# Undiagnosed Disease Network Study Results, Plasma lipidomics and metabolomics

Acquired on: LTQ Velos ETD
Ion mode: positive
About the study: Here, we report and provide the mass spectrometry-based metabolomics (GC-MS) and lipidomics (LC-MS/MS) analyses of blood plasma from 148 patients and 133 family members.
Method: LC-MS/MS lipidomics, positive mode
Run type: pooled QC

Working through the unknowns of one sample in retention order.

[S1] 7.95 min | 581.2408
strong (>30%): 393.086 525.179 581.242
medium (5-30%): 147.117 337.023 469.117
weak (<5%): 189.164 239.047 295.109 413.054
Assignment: Tentative formulas, best first: C29H43O8P2+ (score 0.21, explains 100%). Mass differences fit C4H8 to 525.179. Fragments with one fitting formula: 147.117 C11H15+.

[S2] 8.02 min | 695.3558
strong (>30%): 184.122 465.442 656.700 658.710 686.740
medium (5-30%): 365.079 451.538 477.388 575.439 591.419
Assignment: Ion formula probably C35H57N2O8P2+. Another ion of the same compound would help confirm this. Much of the strong signal is not assigned to this ion.

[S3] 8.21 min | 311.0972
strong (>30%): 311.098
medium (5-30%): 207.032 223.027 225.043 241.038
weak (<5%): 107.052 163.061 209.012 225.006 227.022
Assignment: Likely siloxane background ion.

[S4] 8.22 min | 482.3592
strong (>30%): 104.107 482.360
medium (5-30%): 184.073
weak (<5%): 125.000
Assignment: Likely the lipid LPC O-16:0 (C24H52NO6P, [M+H]+).
Peaks:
- 104.107 C5H14NO+
- 184.073 C5H15NO4P+
- 482.360 C24H53NO6P+ precursor

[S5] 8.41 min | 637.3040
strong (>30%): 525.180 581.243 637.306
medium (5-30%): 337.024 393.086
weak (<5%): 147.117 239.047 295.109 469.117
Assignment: [M+H]+ of C33H50O8P2; best candidate, uncertain: CC(C)(C)c1ccc(OP2(=O)OCC3(CO2)COP(=O)(Oc2ccc(C(C)(C)C)cc2C(C)(C)C)OC3)c(C(C)(C)C)c1. A better scan would help confirm this.
Peaks:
- 337.024 C11H15O8P2+
- 393.086 C15H23O8P2+
- 525.180 C25H35O8P2+ loss of C8H16
- 581.243 C29H43O8P2+ loss of C4H8
- 637.306 C33H51O8P2+ precursor
Possible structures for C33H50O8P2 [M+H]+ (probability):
- CC(C)(C)c1ccc(OP2(=O)OCC3(CO2)COP(=O)(Oc2ccc(C(C)(C)C)cc2C(C)(C)C)OC3)c(C(C)(C)C)c1: 58%
- not listed: 42%

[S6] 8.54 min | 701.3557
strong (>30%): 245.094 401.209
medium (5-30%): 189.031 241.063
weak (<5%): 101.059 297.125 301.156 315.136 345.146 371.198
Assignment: Ion formula probably C35H59O10P2+.
Peaks:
- 189.031 C7H10O4P+
- 241.063 C11H14O4P+
- 245.094 C11H18O4P+
- 401.209 C20H34O6P+

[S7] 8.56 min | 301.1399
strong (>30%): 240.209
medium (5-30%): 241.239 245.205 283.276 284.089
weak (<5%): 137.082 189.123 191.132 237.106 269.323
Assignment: Composition C16H22NaO4+; not identified further. Another ion of the same compound would help confirm this.

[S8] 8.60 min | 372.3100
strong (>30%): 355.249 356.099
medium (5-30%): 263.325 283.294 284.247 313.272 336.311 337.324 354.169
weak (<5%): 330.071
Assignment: Ion formula probably C21H42NO4+. Much of the strong signal is not assigned to this ion.

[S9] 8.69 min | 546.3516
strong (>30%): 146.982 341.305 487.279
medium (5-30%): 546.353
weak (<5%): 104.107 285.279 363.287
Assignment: Likely the lipid LPC 18:0 (C26H54NO7P, [M+Na]+).
Peaks:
- 146.982 C2H5NaO4P+
- 341.305 C21H41O3+
- 487.279 C23H45NaO7P+ loss of C3H9N
- 546.353 C26H54NNaO7P+ precursor

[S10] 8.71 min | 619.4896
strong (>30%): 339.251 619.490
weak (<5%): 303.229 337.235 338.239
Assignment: Ion formula probably C36H68NaO6+.
Peaks:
- 337.235 C18H34NaO4+
- 339.251 C18H36NaO4+
- 619.490 C36H68NaO6+ precursor

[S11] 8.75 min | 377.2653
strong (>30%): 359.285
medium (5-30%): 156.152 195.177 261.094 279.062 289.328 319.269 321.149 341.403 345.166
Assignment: Ion formula probably C21H38NaO4+. Another ion of the same compound would help confirm this. Much of the strong signal is not assigned to this ion.

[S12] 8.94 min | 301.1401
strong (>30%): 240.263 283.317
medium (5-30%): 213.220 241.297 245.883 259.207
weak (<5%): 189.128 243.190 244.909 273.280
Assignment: Ion formula probably C16H22NaO4+. A better scan would help confirm this.

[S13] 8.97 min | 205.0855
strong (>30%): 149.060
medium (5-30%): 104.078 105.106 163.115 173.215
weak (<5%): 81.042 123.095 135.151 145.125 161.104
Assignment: Ion formula probably C12H13O3+.
Peaks:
- 149.060 C9H9O2+ loss of C3H4O

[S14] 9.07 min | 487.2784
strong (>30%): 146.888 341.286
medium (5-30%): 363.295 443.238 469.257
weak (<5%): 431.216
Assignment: Ion formula probably C23H45NaO7P+. A better scan would help confirm this.

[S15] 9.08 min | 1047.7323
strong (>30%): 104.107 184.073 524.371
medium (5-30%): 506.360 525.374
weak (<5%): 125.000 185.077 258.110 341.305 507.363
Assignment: Composition C52H109N2O14P2+; not identified further. Likely class: Glycerophospholipids.
Peaks:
- 104.107 C5H14NO+
- 184.073 C5H15NO4P+

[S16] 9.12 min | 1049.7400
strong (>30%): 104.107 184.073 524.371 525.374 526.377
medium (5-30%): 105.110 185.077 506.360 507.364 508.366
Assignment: Composition C52H109N2O14P2+; not identified further. What was isolated is the M+2 isotope of that ion.

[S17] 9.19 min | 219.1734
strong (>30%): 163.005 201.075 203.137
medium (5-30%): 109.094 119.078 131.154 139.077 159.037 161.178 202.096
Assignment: Ion formula probably C15H23O+. A better scan would help confirm this. Much of the strong signal is not assigned to this ion.

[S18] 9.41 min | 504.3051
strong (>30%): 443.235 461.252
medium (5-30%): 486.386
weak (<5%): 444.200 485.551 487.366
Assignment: Composition C23H48NNaO7P+; not identified further. A better scan would help confirm this. Much of the strong signal is not assigned to this ion.

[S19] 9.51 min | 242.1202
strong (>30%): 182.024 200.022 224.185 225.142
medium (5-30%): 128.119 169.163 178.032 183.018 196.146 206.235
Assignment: Ion formula probably C12H20NO2S+. A better scan would help confirm this. Much of the strong signal is not assigned to this ion.

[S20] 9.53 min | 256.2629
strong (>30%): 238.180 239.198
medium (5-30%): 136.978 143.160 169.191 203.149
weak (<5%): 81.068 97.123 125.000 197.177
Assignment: Ion formula probably C16H34NO+. Much of the strong signal is not assigned to this ion.

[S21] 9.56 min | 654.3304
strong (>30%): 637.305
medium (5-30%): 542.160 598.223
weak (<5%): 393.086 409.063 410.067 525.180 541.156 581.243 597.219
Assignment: Ion formula probably C33H54NO8P2+. The call may need more than this one scan.
Peaks:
- 393.086 C15H23O8P2+
- 637.305 C33H51O8P2+ loss of NH3
Possible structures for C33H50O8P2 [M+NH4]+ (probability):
- CC(C)(C)c1ccc(OP2(=O)OCC3(CO2)COP(=O)(Oc2ccc(C(C)(C)C)cc2C(C)(C)C)OC3)c(C(C)(C)C)c1: 30%
- not listed: 70%

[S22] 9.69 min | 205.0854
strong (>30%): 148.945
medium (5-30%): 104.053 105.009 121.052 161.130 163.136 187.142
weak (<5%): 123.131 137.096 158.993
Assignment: Ion formula probably C12H13O3+. A better scan would help confirm this. Much of the strong signal is not assigned to this ion.

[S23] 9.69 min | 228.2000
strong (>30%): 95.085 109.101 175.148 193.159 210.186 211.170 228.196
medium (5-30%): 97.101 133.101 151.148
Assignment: No confident match or formula.

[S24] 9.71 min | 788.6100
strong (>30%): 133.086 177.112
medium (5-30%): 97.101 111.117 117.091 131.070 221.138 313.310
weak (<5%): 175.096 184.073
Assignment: [M+NH4]+ of C40H82O13; a weak lead is CCCCCCCCCCCCCCCCOCCOCCOCCOCCOCCOCCOCCOCCOCCOCCOCCOCCO or something close to it. Likely class: Organooxygen compounds.
Peaks:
- 97.101 C7H13+
- 111.117 C8H15+
- 117.091 C6H13O2+
- 131.070 C6H11O3+
- 133.086 C6H13O3+
- 175.096 C8H15O4+
- 177.112 C8H17O4+
- 221.138 C10H21O5+
- 313.310 C20H41O2+
Possible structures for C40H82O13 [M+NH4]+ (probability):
- CCCCCCCCCCCCCCCCOCCOCCOCCOCCOCCOCCOCCOCCOCCOCCOCCOCCO: 58%
- CCCCCCCCC(CCCCCC)COCCOCCOCCOCCOCCOCCOCCOCCOCCOCCOCCOCCO: 4%
- not listed: 38%

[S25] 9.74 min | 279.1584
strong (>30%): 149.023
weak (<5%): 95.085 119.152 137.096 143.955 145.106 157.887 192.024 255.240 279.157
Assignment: [M+H]+ of C16H22O4; a weak lead is Dibutyl phthalate, CCCCOC(=O)c1ccccc1C(=O)OCCCC or something close to it. Likely class: Benzene and substituted derivatives.
Peaks:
- 149.023 C8H5O3+ loss of C8H18O
- 279.157 C16H23O4+ precursor
Possible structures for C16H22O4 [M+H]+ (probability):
- Dibutyl phthalate, CCCCOC(=O)c1ccccc1C(=O)OCCCC: 52%
- Diisobutyl phthalate, CC(C)COC(=O)c1ccccc1C(=O)OCC(C)C: 7%
- MEHP, CCCCC(CC)COC(=O)c1ccccc1C(=O)O: 5%
- not listed: 36%

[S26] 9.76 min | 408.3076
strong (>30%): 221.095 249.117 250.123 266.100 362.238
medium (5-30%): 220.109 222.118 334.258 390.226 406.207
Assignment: Ion formula probably C22H43NNaO4+. Another ion of the same compound would help confirm this. Much of the strong signal is not assigned to this ion.

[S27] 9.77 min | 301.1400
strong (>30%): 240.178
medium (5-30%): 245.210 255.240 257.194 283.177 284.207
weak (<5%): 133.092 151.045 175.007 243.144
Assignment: Ion formula probably C16H22NaO4+. A better scan would help confirm this.

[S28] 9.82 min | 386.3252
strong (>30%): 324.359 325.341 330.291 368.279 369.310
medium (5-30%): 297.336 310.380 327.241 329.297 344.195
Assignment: Composition C22H44NO4+; not identified further. A better scan would help confirm this.

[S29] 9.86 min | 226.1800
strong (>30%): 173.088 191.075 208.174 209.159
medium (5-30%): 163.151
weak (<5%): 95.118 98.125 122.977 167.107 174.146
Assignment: Composition C13H24NO2+; not identified further. A better scan would help confirm this. Much of the strong signal is not assigned to this ion.

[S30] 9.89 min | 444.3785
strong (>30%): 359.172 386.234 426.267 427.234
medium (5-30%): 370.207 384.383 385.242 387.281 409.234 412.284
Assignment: Ion formula probably C24H50N3O4+. A better scan would help confirm this. Much of the strong signal is not assigned to this ion.
